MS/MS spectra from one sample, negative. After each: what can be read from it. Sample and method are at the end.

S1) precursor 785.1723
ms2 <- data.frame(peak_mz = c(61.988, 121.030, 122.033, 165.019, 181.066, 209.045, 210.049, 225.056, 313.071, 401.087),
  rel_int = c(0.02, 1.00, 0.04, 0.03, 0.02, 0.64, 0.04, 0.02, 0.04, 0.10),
  annotation = c(NA, "C7H5O2-", NA, NA, NA, "C10H9O5-", NA, NA, NA, NA))
ID: [M-H]- of C40H34O17; best candidate, uncertain: O=C(O)c1ccc(C(=O)OCCOC(=O)c2ccc(C(=O)OCCOC(=O)c3ccc(C(=O)OCCOC(=O)c4ccc(C(=O)OCCO)cc4)cc3)cc2)cc1. CE 27.5.
Possible structures for C40H34O17 [M-H]- (probability): O=C(O)c1ccc(C(=O)OCCOC(=O)c2ccc(C(=O)OCCOC(=O)c3ccc(C(=O)OCCOC(=O)c4ccc(C(=O)OCCO)cc4)cc3)cc2)cc1: 0.67 | other: 0.33

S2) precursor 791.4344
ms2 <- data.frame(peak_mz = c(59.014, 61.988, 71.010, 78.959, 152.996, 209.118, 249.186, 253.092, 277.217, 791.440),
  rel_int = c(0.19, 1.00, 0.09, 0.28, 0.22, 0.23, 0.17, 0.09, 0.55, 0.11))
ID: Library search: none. No formula scored well. By mass alone: 59.014 C2H3O2-. CE 27.5.

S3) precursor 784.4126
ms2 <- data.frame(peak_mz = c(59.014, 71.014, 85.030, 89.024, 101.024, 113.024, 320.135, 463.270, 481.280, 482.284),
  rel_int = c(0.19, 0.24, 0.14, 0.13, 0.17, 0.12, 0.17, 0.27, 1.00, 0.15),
  annotation = c("C2H3O2-", "C3H3O2-", "C4H5O2-", "C3H5O3-", "C4H5O3-", "C5H5O3-", "C13H22NO8-", "C26H39O7-", NA, NA))
ID: Tentative composition C39H62NO15-. CE 27.5.

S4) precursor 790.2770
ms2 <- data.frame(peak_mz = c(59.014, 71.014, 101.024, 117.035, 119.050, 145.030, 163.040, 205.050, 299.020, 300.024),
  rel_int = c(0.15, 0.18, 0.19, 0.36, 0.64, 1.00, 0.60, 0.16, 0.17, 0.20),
  annotation = c("C2H3O2-", "C3H3O2-", "C4H5O3-", "C8H5O-", "C8H7O-", "C9H5O2-", "C9H7O3-", "C11H9O4-", NA, NA))
ID: Tentative composition C34H48NO20-. CE 27.5.

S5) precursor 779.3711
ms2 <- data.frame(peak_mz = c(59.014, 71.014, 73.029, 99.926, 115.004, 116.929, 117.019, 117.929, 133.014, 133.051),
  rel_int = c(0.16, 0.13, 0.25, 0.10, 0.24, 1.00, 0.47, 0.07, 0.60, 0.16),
  annotation = c("C2H3O2-", "C3H3O2-", "C3H5O2-", NA, "C4H3O4-", NA, "C4H5O4-", NA, "C4H5O5-", "C5H9O4-"))
ID: Tentative composition C36H59O18-. CE 27.5.

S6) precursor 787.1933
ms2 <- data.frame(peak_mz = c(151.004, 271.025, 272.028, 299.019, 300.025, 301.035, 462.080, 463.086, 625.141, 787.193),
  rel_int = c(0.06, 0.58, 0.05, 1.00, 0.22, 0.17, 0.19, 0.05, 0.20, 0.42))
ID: The ion is C33H39O22-. CE 27.5.

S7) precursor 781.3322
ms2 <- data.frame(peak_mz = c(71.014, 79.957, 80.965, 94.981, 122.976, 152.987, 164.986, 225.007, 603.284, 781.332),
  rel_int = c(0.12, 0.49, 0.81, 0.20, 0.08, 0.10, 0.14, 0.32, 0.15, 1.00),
  annotation = c("C3H3O2-", NA, "HO3S-", "CH3O3S-", "C2H3O4S-", "C3H5O5S-", "C4H5O5S-", "C6H9O7S-", NA, "C35H57O17S- precursor"))
ID: Tentative composition C35H57O17S-. CE 27.5.

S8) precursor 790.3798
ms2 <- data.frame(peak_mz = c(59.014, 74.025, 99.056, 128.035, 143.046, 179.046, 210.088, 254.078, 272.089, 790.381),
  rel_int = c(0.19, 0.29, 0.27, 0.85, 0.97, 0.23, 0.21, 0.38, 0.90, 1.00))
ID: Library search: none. No formula scored well. By mass alone: 143.046 C5H7N2O3-, 128.035 C5H6NO3-, 99.056 C4H7N2O-, 74.025 C2H4NO2-, 59.014 C2H3O2-. Commonly read as 74.025 (glycinate), though other structures fit. CE 27.5.

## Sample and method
Study organism: Lycium chinense
MS platform: Q Exactive
Project: Reference metabolome of Lycium chinense, several tissues, redundant spectra removed
